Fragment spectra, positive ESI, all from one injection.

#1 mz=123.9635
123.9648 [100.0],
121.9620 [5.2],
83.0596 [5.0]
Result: Likely inorganic or metal-containing ion. This scan alone may not settle the call. (p = 0.78). RT = 10.4 min

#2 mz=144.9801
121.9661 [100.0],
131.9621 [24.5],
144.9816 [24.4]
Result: Likely inorganic or metal-containing ion. This scan alone may not settle the call. (p = 0.67). RT = 10.4 min

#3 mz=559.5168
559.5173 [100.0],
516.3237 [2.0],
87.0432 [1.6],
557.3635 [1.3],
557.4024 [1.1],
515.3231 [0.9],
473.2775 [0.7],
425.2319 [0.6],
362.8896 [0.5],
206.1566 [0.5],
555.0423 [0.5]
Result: Ion formula probably C34H68N2NaO2+. This ion alone may not settle the call. RT = 10.5 min

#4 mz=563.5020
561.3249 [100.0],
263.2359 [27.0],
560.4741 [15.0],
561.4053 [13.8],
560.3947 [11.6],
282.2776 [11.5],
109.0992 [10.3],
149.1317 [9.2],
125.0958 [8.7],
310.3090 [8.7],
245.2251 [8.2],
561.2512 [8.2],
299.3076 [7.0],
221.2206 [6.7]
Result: Ion formula C36H67O4+; adduct and structure open. This scan alone may not settle the call. Much of the strong signal is not assigned to this ion. RT = 10.3 min

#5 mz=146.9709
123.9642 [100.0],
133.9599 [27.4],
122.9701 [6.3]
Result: Likely inorganic or metal-containing ion. This scan alone may not settle the call. (p = 0.75). RT = 10.5 min

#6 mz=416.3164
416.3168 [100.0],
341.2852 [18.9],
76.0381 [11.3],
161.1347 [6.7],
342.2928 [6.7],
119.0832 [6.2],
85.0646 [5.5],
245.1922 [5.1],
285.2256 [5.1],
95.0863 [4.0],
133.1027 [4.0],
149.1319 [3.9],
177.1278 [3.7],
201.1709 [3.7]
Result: Ion formula C26H42NO3+; adduct and structure open. RT = 10.4 min

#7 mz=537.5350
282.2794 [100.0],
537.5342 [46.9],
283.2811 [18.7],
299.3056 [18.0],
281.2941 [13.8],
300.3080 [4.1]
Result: Tentatively N-[2-(hexadecanoylamino)ethyl]hexadecanamide, CCCCCCCCCCCCCCCC(=O)NCCNC(=O)CCCCCCCCCCCCCCC or a related isomer (C34H68N2O2, [M+H]+). (p = 0.68). RT = 10.5 min.
Peaks: 282.2794: C18H36NO+ | 299.3056: C18H39N2O+ | 537.5342: C34H69N2O2+ (precursor)
Chance of each structure for C34H68N2O2 [M+H]+: N-[2-(hexadecanoylamino)ethyl]hexadecanamide, CCCCCCCCCCCCCCCC(=O)NCCNC(=O)CCCCCCCCCCCCCCC: 0.68 | other: 0.32

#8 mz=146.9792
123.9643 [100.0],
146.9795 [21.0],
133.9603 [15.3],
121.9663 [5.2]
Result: Likely inorganic or metal-containing ion. (p = 0.80). RT = 10.2 min

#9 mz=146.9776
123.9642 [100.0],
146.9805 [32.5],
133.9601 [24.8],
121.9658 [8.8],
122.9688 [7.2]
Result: Likely inorganic or metal-containing ion. (p = 0.80). RT = 10.4 min

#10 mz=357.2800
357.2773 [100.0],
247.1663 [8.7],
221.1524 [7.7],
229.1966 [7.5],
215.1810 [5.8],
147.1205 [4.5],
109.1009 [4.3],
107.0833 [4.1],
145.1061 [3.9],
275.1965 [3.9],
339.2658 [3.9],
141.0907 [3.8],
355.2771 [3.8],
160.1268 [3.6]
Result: Ion formula C24H37O2+; adduct and structure open. This scan alone may not settle the call. RT = 10.2 min

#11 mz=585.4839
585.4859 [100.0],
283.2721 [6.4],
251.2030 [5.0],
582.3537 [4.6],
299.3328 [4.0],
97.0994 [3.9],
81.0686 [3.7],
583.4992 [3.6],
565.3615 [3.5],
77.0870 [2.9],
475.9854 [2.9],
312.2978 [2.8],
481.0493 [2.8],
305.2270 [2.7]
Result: Ion formula probably C36H66NaO4+. This ion alone may not settle the call. RT = 10.3 min

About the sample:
Organism: Homo sapiens
Instrument: maXis impact HD
Sample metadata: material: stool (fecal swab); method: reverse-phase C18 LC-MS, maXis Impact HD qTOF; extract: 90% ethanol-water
Data set: American Gut Phase 1 - Metabolomics
Keywords: human, stool, fecal, metabolome
MassIVE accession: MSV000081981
